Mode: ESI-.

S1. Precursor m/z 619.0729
78.959 | 5 (O3P-); 96.972 | 11;
158.915 | 5; 158.922 | 11;
176.939 | 5; 295.035 | 11;
305.018 | 5; 313.034 | 5;
323.029 | 5; 362.000 | 5;
374.976 | 5; 375.001 | 16;
380.019 | 11; 384.985 | 21;
402.987 | 11; 402.990 | 11;
403.001 | 11; 619.069 | 100 (C17H25N4O17P2- precursor)
What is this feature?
C17H25N4O17P2-; most likely C17H26N4O17P2 as [M-H]-. No structure assigned. tR 457 s.
Chance of each structure for C17H26N4O17P2 [M-H]-: CC(=O)NC1C(OP(=O)(O)OP(=O)(O)OCC2OC(n3ccc(=O)[nH]c3=O)C(O)C2O)OC(C(=O)O)C(O)C1N (0.38); CC(=O)NC1C(OP(=O)(O)OP(=O)(O)OCC2OC(n3ccc(=O)[nH]c3=O)C(O)C2O)OC(C(N)=O)C(O)C1O (0.21); something else (0.41)

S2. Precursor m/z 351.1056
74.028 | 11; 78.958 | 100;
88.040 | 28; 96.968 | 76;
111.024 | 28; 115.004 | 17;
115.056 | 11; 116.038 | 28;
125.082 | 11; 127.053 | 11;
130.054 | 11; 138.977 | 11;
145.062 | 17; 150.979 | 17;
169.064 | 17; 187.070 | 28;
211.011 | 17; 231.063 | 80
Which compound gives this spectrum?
Small ions: 115.004 C4H3O4-, 88.040 C3H6NO2-. tR 458 s.

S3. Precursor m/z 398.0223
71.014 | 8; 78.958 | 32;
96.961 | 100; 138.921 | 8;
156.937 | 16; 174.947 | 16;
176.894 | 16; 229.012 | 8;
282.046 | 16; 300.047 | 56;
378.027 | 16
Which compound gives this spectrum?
Likely inorganic or metal-containing ion. tR 458 s.

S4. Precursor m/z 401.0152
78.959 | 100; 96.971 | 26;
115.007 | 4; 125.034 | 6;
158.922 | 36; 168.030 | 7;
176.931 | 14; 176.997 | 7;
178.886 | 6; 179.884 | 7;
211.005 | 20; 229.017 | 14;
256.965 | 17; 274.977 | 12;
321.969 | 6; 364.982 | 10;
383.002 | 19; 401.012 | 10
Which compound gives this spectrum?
Likely inorganic or metal-containing ion. This scan alone may not settle the call. tR 458 s.

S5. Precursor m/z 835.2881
160.063 | 1; 262.101 | 1;
290.086 | 3 (C11H16NO8-); 300.047 | 4;
323.034 | 5; 346.048 | 1;
587.036 | 1 (C13H19N2O24-); 832.621 | 1;
832.645 | 1; 835.279 | 100 (C31H51N2O24- precursor)
Which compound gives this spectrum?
C31H51N2O24-; most likely C31H52N2O24 as [M-H]-. No structure assigned. This scan alone may not settle the call. tR 458 s.
Chance of each structure for C31H52N2O24 [M-H]-: beta-GalpNAc-(1->4)-[alpha-Neup5Ac-(2->3)]-Galp-(1->4)-Glcp, CC(=O)NC1C(OC2C(CO)OC(OC3C(CO)OC(O)C(O)C3O)C(O)C2OC2(C(=O)O)CC(O)C(NC(C)=O)C(C(O)C(O)CO)O2)OC(CO)C(O)C1O (0.04); alpha-Neup5Ac-(2->3)-Galp-(1->4)-GlcpNAc-(1->2)-Manp, CC(=O)NC1C(OC2C(O)OC(CO)C(O)C2O)OC(CO)C(OC2OC(CO)C(O)C(OC3(C(=O)O)CC(O)C(NC(C)=O)C(C(O)C(O)CO)O3)C2O)C1O (0.03); CC(=O)NC1C(O)CC(OC2C(OC3C(O)C(CO)OC(OC4C(O)C(O)OC(CO)C4O)C3NC(C)=O)OC(CO)C(O)C2O)(C(=O)O)OC1C(O)C(O)CO (0.03); CC(=O)NC1C(OC2CC(OC3C(OC4C(CO)OC(O)C(O)C4O)OC(CO)C(O)C3O)(C(=O)O)OC(C(O)C(O)CO)C2NC(C)=O)OC(CO)C(O)C1O (0.03); something else (0.87)

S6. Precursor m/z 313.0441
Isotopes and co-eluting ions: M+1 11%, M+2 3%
78.957 | 54; 87.058 | 4;
88.039 | 8 (C3H6NO2-); 96.010 | 26 (C4H2NO2-);
96.970 | 100 (H2O4P-); 101.035 | 4;
109.022 | 4; 115.001 | 6;
124.038 | 4; 132.030 | 6 (C4H6NO4- loss of C4H8NO5P);
138.986 | 14; 143.045 | 4;
155.053 | 41; 168.030 | 8 (C7H6NO4- loss of CH8NO5P)
Which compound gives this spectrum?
C8H14N2O9P-; most likely C8H15N2O9P as [M-H]-. No structure assigned. tR 459 s.
Chance of each structure for C8H15N2O9P [M-H]-: Phosphoribosyl-N-formylglycineamide, O=CNCC(=O)NC1OC(COP(=O)(O)O)C(O)C1O (0.38); NC(=O)CNC(=O)C1OC(COP(=O)(O)O)C(O)C1O (0.08); O=CNCC(=O)NC1OCC(O)C(O)C1OP(=O)(O)O (0.03); something else (0.51)

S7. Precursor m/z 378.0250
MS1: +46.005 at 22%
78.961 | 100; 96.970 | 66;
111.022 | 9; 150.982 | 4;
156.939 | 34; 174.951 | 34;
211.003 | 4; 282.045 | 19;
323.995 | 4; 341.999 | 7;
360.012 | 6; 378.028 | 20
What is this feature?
Likely inorganic or metal-containing ion. tR 459 s.

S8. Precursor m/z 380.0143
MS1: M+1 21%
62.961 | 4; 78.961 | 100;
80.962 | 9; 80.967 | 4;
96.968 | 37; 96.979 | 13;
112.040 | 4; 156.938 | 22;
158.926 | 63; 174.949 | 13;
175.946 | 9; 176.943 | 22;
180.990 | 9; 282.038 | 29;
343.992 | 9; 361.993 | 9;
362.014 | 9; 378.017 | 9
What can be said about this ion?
The ion is C8H16NO12P2-. This scan alone may not settle the call. Much of the strong signal is not assigned to this ion. tR 459 s.

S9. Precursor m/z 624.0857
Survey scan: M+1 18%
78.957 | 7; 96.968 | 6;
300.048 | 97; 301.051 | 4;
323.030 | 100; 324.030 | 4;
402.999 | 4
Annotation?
Formula candidates: C17H28N3O18P2- (score 0.88, explains 90%). The first would be C17H29N3O18P2 as [M-H]-. tR 459 s.

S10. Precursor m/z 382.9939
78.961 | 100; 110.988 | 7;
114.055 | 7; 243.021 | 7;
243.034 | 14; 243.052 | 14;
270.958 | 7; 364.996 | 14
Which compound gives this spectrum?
Formula candidates: C15H12ClN2O4S2- (score 0.14, explains 88%). tR 459 s.

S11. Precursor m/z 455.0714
78.958 | 28 (O3P-); 96.968 | 28 (H2O4P-);
128.030 | 14; 128.040 | 21;
143.047 | 21; 150.001 | 14;
177.018 | 14; 211.007 | 35;
252.058 | 14; 272.077 | 14 (C11H14NO7- loss of C3H6NO6P);
272.093 | 28; 273.102 | 14;
300.045 | 28; 304.053 | 21;
304.070 | 14 (C11H14NO9- loss of C3H6NO4P); 306.068 | 21;
323.032 | 100; 437.065 | 21
What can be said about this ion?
Tentative composition C14H20N2O13P-. This scan alone may not settle the call. tR 460 s.

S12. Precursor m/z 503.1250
78.955 | 3; 78.962 | 17;
96.971 | 10 (H2O4P-); 143.045 | 3 (C5H7N2O3-);
148.017 | 3 (C4H7NO3P-); 179.050 | 7 (C13H7O-);
180.996 | 10; 210.993 | 3 (C7H4N2O4P-);
222.016 | 3 (C6H9NO6P-); 226.081 | 3;
271.056 | 10; 273.044 | 7;
282.038 | 14 (C8H13NO8P-); 282.054 | 7;
300.050 | 32 (C8H15NO9P-); 323.032 | 7 (C14H12O7P- loss of C2H16N2O7);
402.074 | 7; 503.123 | 100 (C16H28N2O14P- precursor)
What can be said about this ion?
C16H28N2O14P-; most likely C16H29N2O14P as [M-H]-. No structure assigned. This scan alone may not settle the call. tR 460 s.
Chance of each structure for C16H29N2O14P [M-H]-: diacetylchitobiose-6'-phosphate, CC(=O)NC1C(O)OC(CO)C(OC2OC(COP(=O)(O)O)C(O)C(O)C2NC(C)=O)C1O (0.07); alpha-ManpAc-(1-P-6)-ManpAc, CC(=O)NC1C(O)OC(COP(=O)(O)OC2OC(CO)C(O)C(O)C2NC(C)=O)C(O)C1O (0.04); something else (0.89)

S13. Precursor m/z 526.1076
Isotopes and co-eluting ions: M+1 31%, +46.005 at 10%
74.027 | 6; 128.040 | 6;
143.049 | 9; 160.010 | 6;
175.021 | 6; 177.038 | 6;
197.056 | 9; 272.091 | 15;
296.089 | 12; 300.050 | 16;
304.050 | 12; 306.058 | 12;
306.070 | 37; 308.064 | 9;
323.027 | 23; 414.069 | 9;
483.104 | 12 (C17H20N6O9P- loss of HNCO); 526.107 | 100 (C18H21N7O10P- precursor)
Which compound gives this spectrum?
Tentative composition C18H21N7O10P-. This ion alone may not settle the call. tR 460 s.

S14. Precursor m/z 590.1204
78.960 | 8 (O3P-); 96.975 | 8;
132.026 | 5; 143.054 | 5;
160.001 | 5; 211.007 | 5;
215.062 | 5; 254.077 | 5;
271.060 | 19; 272.086 | 10;
289.075 | 8; 300.052 | 100;
301.046 | 8; 301.063 | 8;
304.057 | 20; 306.082 | 37;
346.051 | 10; 444.023 | 10
Which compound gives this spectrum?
Tentative composition C19H25N7O13P-. This ion alone may not settle the call. tR 460 s.

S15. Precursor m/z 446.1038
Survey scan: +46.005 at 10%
78.958 | 44 (O3P-); 96.974 | 12;
111.020 | 4; 115.002 | 4;
128.032 | 4; 136.962 | 4;
136.975 | 4; 154.976 | 8 (C2H4O6P-);
178.881 | 12; 180.992 | 8 (C4H6O6P-);
225.018 | 100; 226.016 | 6;
243.034 | 18 (C6H11O10-); 282.033 | 10;
285.035 | 6 (C8H14O9P- loss of C6H11NO4); 300.045 | 23;
345.048 | 8; 428.084 | 8
Which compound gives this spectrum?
C14H25NO13P-; most likely C14H26NO13P as [M-H]-. No structure assigned. tR 461 s.

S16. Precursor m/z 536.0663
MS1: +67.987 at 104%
78.960 | 10 (O3P-); 96.968 | 8 (H2O4P-);
153.071 | 4; 158.928 | 4;
179.050 | 4; 210.997 | 4;
213.020 | 8; 229.013 | 4;
292.980 | 6; 300.050 | 47;
304.060 | 4; 322.045 | 100;
323.032 | 6; 324.038 | 6;
383.977 | 6; 384.021 | 4;
536.071 | 33 (C14H24N3O15P2- precursor)
What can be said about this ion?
C14H24N3O15P2-; most likely C14H25N3O15P2 as [M-H]-. No structure assigned. This scan alone may not settle the call. tR 461 s.
Chance of each structure for C14H25N3O15P2 [M-H]-: Cytidine diphosphate ribitol, N=c1ccn(C2OC(COP(=O)(O)OP(=O)(O)OCC(O)C(O)C(O)CO)C(O)C2O)c(O)n1 (0.22); something else (0.78)

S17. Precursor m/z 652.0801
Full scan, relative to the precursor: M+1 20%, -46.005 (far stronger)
78.960 | 4 (O3P-); 96.970 | 20 (H2O4P-);
111.030 | 2; 211.007 | 8;
323.034 | 19; 328.034 | 3;
362.059 | 3; 384.982 | 5;
408.012 | 6; 424.012 | 6;
442.008 | 9; 517.019 | 3;
554.100 | 9 (C19H21N7O11P- loss of H3PO4); 572.105 | 4;
588.065 | 9 (C18H20N7O12P2- loss of CH2O2 + H2O); 588.092 | 11;
634.070 | 3 (C19H22N7O14P2- loss of H2O); 652.075 | 100 (C19H24N7O15P2- precursor)
Which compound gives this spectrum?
Tentative composition C19H24N7O15P2-. tR 461 s.

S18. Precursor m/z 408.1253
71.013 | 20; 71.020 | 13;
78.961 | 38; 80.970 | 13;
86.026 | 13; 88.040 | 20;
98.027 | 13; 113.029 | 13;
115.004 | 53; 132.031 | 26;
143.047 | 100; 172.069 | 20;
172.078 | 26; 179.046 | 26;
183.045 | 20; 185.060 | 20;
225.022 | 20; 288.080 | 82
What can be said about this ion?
Formula candidates: C18H22N3O6S- (score 0.48, explains 87%). Small ions: 115.004 C4H3O4-, 88.040 C3H6NO2-, 86.026 C3H4NO2-, 71.013 C3H3O2-. tR 462 s.

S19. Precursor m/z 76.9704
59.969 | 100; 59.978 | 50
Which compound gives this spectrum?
Likely inorganic or metal-containing ion. This scan alone may not settle the call. tR 462 s.

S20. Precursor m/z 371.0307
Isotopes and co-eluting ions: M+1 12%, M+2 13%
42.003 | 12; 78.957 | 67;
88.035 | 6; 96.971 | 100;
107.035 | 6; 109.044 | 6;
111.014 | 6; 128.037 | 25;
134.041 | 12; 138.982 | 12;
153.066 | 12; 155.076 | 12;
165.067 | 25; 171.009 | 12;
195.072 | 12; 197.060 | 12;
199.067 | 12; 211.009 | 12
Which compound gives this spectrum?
Likely inorganic or metal-containing ion. This scan alone may not settle the call. tR 462 s.

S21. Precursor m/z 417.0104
78.958 | 100 (O3P-); 96.971 | 41 (H2O4P-);
110.983 | 9; 111.023 | 17;
158.928 | 6; 162.980 | 6 (C4H4O5P-);
168.992 | 38 (C3H6O6P-); 172.949 | 6 (CH2O8P-);
190.949 | 6; 192.992 | 15;
211.005 | 6 (C4H9N2O4P2-); 243.023 | 6;
262.010 | 6 (C8H9NO7P- loss of C2H6NO5P); 304.987 | 12;
305.021 | 9; 319.031 | 6 (C10H12N2O8P- loss of H3PO4);
323.022 | 6; 337.046 | 6 (C10H14N2O9P- loss of HPO3)
Which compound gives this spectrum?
Tentative composition C10H15N2O12P2-. tR 462 s.
Chance of each structure for C10H16N2O12P2 [M-H]-: COP(=O)(O)OP(=O)(O)OCC1OC(n2ccc(=O)[nH]c2=O)C(O)C1O (0.14); CC1(O)C(O)C(COP(=O)(O)OP(=O)(O)O)OC1n1ccc(=O)[nH]c1=O (0.08); COP(=O)(O)OC1C(COP(=O)(O)O)OC(n2ccc(=O)[nH]c2=O)C1O (0.07); Cn1c(=O)ccn(C2OC(COP(=O)(O)OP(=O)(O)O)C(O)C2O)c1=O (0.06); COC1C(O)C(COP(=O)(O)OP(=O)(O)O)OC1n1ccc(=O)[nH]c1=O (0.05); something else (0.60)

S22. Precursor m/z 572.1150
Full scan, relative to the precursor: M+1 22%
78.963 | 7; 96.961 | 2;
134.047 | 49; 168.988 | 5;
210.988 | 7; 211.001 | 5;
272.002 | 5; 280.023 | 5;
300.047 | 15; 305.019 | 5;
323.034 | 25; 328.042 | 24;
346.054 | 5; 437.033 | 7;
437.053 | 16; 529.109 | 5 (C18H22N6O11P- loss of HNCO);
554.008 | 5; 572.115 | 100 (C19H23N7O12P- precursor)
What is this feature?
C19H23N7O12P-; most likely C19H24N7O12P as [M-H]-. No structure assigned. tR 463 s.
Chance of each structure for C19H24N7O12P [M-H]-: Nc1ncnc2c1ncn2C1OC(CO)C(OP(=O)(O)OCC2OC(n3ccc(=O)[nH]c3=O)C(O)C2O)C1O (0.13); Uridylyladenosine, Nc1ncnc2c1ncn2C1OC(COP(=O)(O)OC2C(CO)OC(n3ccc(=O)[nH]c3=O)C2O)C(O)C1O (0.09); Nc1ncnc2c1ncn2C1OC(COP(=O)(O)OC2C(O)C(CO)OC2n2ccc(O)nc2=O)C(O)C1O (0.06); something else (0.72)

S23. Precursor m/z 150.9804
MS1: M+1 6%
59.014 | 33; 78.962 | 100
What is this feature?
The ion is C3H4O5P-. This ion alone may not settle the call. Much of the strong signal is not assigned to this ion. tR 463 s.

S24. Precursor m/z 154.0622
40.021 | 12 (C2H2N- loss of C4H6N2O2); 41.999 | 12 (CNO- loss of C5H8N2O);
66.036 | 12 (C4H4N- loss of C2H4N2O2); 80.038 | 23;
81.043 | 35; 93.047 | 100 (C5H5N2- loss of CH3NO2)
Best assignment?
Tentative composition C6H8N3O2-. This scan alone may not settle the call. tR 463 s.

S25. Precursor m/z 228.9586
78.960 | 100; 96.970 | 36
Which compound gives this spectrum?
Likely inorganic or metal-containing ion. The spectrum may be mixed. tR 463 s.

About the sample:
Organism: Homo sapiens
MS platform: ABI Sciex 6600 TripleTOF
Material: Cultured cells
Genotype: circLARP2 knockout
Strain: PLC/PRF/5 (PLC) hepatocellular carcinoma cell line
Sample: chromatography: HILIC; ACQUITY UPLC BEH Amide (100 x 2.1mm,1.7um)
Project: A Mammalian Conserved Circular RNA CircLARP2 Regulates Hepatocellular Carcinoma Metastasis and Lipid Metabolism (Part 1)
